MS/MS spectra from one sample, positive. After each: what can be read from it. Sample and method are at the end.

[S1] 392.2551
strong (>30%): 86.0966 [C5H12N+] 199.1812 [C11H23N2O+ (loss of C10H11NO3)]
medium (5-30%): 87.0999 120.0811 [C8H10N+] 227.1756 [C12H23N2O2+ (loss of C9H11NO2)] 233.1650 [C14H21N2O+ (loss of C7H13NO3)]
weak (<5%): 69.0702 70.0655 72.0811 84.0810 166.0865 200.1847 261.1601 279.1706
Result: [M+H]+ of C21H33N3O4; a weak lead is Leu-Leu-Phe, CC(C)CC(N)C(=O)NC(CC(C)C)C(=O)NC(Cc1ccccc1)C(=O)O or something close to it. Class: Polypeptides. (p = 0.52). Retention time: 162 s.
Possible structures for C21H33N3O4 [M+H]+ (probability): Leu-Leu-Phe, CC(C)CC(N)C(=O)NC(CC(C)C)C(=O)NC(Cc1ccccc1)C(=O)O 0.21; Ile-Leu-Phe, CCC(C)C(N)C(=O)NC(CC(C)C)C(=O)NC(Cc1ccccc1)C(=O)O 0.05; Leu-Ile-Phe, CCC(C)C(NC(=O)C(N)CC(C)C)C(=O)NC(Cc1ccccc1)C(=O)O 0.05; Ile-Ile-Phe, CCC(C)C(N)C(=O)NC(C(=O)NC(Cc1ccccc1)C(=O)O)C(C)CC 0.04; not listed 0.65

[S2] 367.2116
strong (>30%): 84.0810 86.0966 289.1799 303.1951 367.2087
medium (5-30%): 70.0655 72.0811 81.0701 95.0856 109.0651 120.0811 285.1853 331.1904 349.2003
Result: Losses from the precursor: 2 H2O to 331.1904, CH2O2 + H2O to 303.1951. Low-mass fragments fit 120.0811 C8H10N+, 109.0651 C7H9O+, 95.0856 C7H11+, 86.0966 C5H12N+, 84.0810 C5H10N+, 81.0701 C6H9+, 72.0811 C4H10N+, 70.0655 C4H8N+. Possible markers: 120.0811 (phenylalanine immonium), 86.0966 (leucine or isoleucine immonium), 84.0810 (lysine or pipecolate immonium). Retention time: 169 s.

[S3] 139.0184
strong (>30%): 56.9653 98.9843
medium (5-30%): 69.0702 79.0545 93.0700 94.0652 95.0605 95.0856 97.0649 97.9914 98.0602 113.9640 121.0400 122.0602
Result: Reads as inorganic or metal-containing ion. A better scan would help confirm this. (p = 0.73). Retention time: 169 s.

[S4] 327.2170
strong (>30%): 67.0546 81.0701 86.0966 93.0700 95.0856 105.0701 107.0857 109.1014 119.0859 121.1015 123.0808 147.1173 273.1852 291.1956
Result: Losses from the precursor: 2 H2O to 291.1956, 3 H2O to 273.1852. Low-mass fragments fit 147.1173 C11H15+, 123.0808 C8H11O+, 119.0859 C9H11+, 109.1014 C8H13+, 107.0857 C8H11+, 105.0701 C8H9+, 95.0856 C7H11+, 93.0700 C7H9+, 86.0966 C5H12N+, 81.0701 C6H9+, 67.0546 C5H7+. Possible markers: 86.0966 (leucine or isoleucine immonium). Retention time: 171 s.

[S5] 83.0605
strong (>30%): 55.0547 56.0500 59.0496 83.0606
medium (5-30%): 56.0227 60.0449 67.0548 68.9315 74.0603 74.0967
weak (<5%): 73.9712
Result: [M+H]+ of C4H6N2; best candidate, uncertain: Fomepizole, Cc1cn[nH]c1. Retention time: 171 s.

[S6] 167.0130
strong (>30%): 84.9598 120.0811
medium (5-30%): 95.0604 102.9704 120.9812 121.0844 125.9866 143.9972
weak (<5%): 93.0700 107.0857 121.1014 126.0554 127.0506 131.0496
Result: Probably not a sample metabolite as such: calcium adduct ion, CaC5H7N2O2+. A better scan would help confirm this. (p = 0.84). Retention time: 175 s.

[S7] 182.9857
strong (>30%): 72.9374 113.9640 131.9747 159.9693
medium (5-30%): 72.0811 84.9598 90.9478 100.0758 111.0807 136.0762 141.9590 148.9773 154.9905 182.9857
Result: Reads as inorganic or metal-containing ion. (p = 0.80). Retention time: 180 s.

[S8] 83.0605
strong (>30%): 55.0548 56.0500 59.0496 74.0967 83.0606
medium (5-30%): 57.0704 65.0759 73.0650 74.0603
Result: [M+H]+ of C4H6N2; best candidate, uncertain: Fomepizole, Cc1cn[nH]c1. Retention time: 182 s.

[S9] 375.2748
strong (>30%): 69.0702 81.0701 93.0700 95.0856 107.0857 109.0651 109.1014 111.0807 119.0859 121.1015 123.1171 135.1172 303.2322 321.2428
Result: Losses from the precursor: 3 H2O to 321.2428. Low-mass fragments fit 135.1172 C10H15+, 123.1171 C9H15+, 119.0859 C9H11+, 111.0807 C7H11O+, 109.1014 C8H13+, 109.0651 C7H9O+, 107.0857 C8H11+, 95.0856 C7H11+, 93.0700 C7H9+, 81.0701 C6H9+, 69.0702 C5H9+. Retention time: 183 s.

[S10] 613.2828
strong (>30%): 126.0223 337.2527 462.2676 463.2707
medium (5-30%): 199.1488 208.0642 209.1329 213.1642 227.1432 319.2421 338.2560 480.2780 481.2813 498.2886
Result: Composition C26H49N2O10S2+; not identified further. Retention time: 183 s.

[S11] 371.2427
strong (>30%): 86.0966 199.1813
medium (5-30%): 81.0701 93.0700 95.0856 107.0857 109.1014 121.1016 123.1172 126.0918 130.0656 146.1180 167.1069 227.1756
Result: Low-mass fragments fit 146.1180 C7H16NO2+, 130.0656 C9H8N+, 126.0918 C7H12NO+, 123.1172 C9H15+, 109.1014 C8H13+, 107.0857 C8H11+, 95.0856 C7H11+, 93.0700 C7H9+, 86.0966 C5H12N+, 81.0701 C6H9+. Possible markers: 86.0966 (leucine or isoleucine immonium). Retention time: 189 s.

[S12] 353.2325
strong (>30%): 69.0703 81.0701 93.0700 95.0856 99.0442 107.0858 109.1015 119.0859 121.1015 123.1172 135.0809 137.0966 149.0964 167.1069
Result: Low-mass fragments fit 149.0964 C10H13O+, 137.0966 C9H13O+, 135.0809 C9H11O+, 123.1172 C9H15+, 119.0859 C9H11+, 109.1015 C8H13+, 107.0858 C8H11+, 99.0442 C5H7O2+, 95.0856 C7H11+, 93.0700 C7H9+, 81.0701 C6H9+, 69.0703 C5H9+. Retention time: 191 s.

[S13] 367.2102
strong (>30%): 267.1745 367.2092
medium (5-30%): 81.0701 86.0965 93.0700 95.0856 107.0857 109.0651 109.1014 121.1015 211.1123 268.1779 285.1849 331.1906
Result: Losses from the precursor: 2 H2O to 331.1906. Low-mass fragments fit 109.1014 C8H13+, 109.0651 C7H9O+, 107.0857 C8H11+, 95.0856 C7H11+, 93.0700 C7H9+, 86.0965 C5H12N+, 81.0701 C6H9+. Possible markers: 86.0965 (leucine or isoleucine immonium). Retention time: 191 s.

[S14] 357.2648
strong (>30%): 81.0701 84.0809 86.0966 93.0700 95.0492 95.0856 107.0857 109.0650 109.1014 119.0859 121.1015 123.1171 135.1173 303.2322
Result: Tentative formulas, best first: C21H33N4O+ (91% of fragment height). Low-mass fragments fit 135.1173 C10H15+, 123.1171 C9H15+, 119.0859 C9H11+, 109.1014 C8H13+, 109.0650 C7H9O+, 107.0857 C8H11+, 95.0856 C7H11+, 95.0492 C6H7O+, 93.0700 C7H9+, 86.0966 C5H12N+, 84.0809 C5H10N+, 81.0701 C6H9+. Possible markers: 86.0966 (leucine or isoleucine immonium), 84.0809 (lysine or pipecolate immonium). Retention time: 196 s.

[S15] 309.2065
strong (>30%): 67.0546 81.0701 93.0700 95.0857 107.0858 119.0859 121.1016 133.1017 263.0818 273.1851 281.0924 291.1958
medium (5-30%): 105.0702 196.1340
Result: Losses from the precursor: H2O to 291.1958, 2 H2O to 273.1851. Low-mass fragments fit 133.1017 C10H13+, 119.0859 C9H11+, 107.0858 C8H11+, 105.0702 C8H9+, 95.0857 C7H11+, 93.0700 C7H9+, 81.0701 C6H9+, 67.0546 C5H7+. Retention time: 204 s.

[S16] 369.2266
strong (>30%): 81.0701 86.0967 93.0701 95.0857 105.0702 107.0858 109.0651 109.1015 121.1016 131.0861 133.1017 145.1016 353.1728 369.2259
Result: Low-mass fragments fit 145.1016 C11H13+, 133.1017 C10H13+, 131.0861 C10H11+, 109.1015 C8H13+, 109.0651 C7H9O+, 107.0858 C8H11+, 105.0702 C8H9+, 95.0857 C7H11+, 93.0701 C7H9+, 86.0967 C5H12N+, 81.0701 C6H9+. Possible markers: 86.0967 (leucine or isoleucine immonium). Retention time: 204 s.

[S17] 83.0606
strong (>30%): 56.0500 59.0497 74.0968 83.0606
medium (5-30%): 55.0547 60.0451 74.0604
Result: [M+H]+ of C4H6N2; best candidate, uncertain: Fomepizole, Cc1cn[nH]c1. Retention time: 204 s.

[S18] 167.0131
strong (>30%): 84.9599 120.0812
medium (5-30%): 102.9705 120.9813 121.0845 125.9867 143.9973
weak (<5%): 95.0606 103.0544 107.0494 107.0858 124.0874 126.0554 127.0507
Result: Probably not a sample metabolite as such: calcium adduct ion, CaC5H7N2O2+. A better scan would help confirm this. (p = 0.84). Retention time: 205 s.

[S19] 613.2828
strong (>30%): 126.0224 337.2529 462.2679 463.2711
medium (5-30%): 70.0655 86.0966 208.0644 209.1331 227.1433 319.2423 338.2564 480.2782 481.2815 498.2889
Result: Composition C26H49N2O10S2+; not identified further. Retention time: 205 s.

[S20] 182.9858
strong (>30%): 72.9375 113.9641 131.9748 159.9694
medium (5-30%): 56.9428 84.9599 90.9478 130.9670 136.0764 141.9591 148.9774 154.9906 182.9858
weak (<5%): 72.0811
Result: Reads as inorganic or metal-containing ion. (p = 0.80). Retention time: 206 s.

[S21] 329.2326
strong (>30%): 67.0546 [C5H7+] 81.0701 [C6H9+] 82.0653 83.0857 [C6H11+] 93.0700 [C7H9+] 95.0856 [C7H11+] 107.0858 [C8H11+] 109.1015 [C8H13+] 119.0859 [C9H11+] 121.1016 267.1747 275.2011 [C18H27O2+ (loss of 3 H2O)] 277.2165 294.2431
Result: C18H33O5+; most likely C18H32O5 as [M+H]+. No structure assigned. (p = 0.82). Retention time: 206 s.

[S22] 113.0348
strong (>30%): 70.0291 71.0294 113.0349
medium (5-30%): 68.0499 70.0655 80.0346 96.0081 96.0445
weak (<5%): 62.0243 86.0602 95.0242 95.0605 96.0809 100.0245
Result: Composition C4H5N2O2+; not identified further. Retention time: 208 s.

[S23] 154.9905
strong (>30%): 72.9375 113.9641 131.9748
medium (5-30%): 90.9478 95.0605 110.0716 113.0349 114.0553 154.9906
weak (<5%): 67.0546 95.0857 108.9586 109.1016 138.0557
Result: Probably not a sample metabolite as such: iron adduct ion, FeC4H7N2O+. (p = 0.87). Retention time: 208 s.

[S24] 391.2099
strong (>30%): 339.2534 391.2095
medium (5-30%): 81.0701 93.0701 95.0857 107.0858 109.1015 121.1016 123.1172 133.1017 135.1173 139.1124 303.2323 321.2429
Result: Low-mass fragments fit 139.1124 C9H15O+, 135.1173 C10H15+, 133.1017 C10H13+, 123.1172 C9H15+, 109.1015 C8H13+, 107.0858 C8H11+, 95.0857 C7H11+, 93.0701 C7H9+, 81.0701 C6H9+. Retention time: 210 s.

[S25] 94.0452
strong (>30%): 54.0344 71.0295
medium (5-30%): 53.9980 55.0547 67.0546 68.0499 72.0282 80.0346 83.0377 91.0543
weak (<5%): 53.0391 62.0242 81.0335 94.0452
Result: No confident match or formula. Retention time: 211 s.

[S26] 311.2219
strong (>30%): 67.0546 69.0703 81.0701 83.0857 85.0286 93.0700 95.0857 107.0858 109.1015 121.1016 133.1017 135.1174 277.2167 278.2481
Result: Low-mass fragments fit 135.1174 C10H15+, 133.1017 C10H13+, 109.1015 C8H13+, 107.0858 C8H11+, 95.0857 C7H11+, 93.0700 C7H9+, 85.0286 C4H5O2+, 83.0857 C6H11+, 81.0701 C6H9+, 69.0703 C5H9+, 67.0546 C5H7+. Retention time: 213 s.

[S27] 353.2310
strong (>30%): 294.2431 353.2302 [precursor]
medium (5-30%): 69.0703 [C5H9+] 81.0701 [C6H9+] 93.0701 [C7H9+] 95.0857 [C7H11+] 105.0702 [C8H9+] 107.0858 [C8H11+] 109.1015 [C8H13+] 119.0860 [C9H11+] 121.1017 123.1173 [C9H15+] 135.1174 [C10H15+] 298.1078
Result: Tentative composition C18H34NaO5+. (p = 0.76). Retention time: 214 s.

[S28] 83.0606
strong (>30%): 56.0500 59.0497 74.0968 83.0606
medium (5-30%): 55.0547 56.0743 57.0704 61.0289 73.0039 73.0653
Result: [M+H]+ of C4H6N2; best candidate, uncertain: Fomepizole, Cc1cn[nH]c1. Retention time: 215 s.

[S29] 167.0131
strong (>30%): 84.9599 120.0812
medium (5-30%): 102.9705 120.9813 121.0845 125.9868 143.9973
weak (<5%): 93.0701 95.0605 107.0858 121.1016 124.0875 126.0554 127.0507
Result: Probably not a sample metabolite as such: calcium adduct ion, CaC5H7N2O2+. A better scan would help confirm this. (p = 0.84). Retention time: 216 s.

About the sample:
Sample origin: Mus musculus
Acquired on: Q-Exactive
Preparation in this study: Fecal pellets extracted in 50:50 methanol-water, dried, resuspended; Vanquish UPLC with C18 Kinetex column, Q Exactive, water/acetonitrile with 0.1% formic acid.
Material: feces
Data set: assorted dataset
Repository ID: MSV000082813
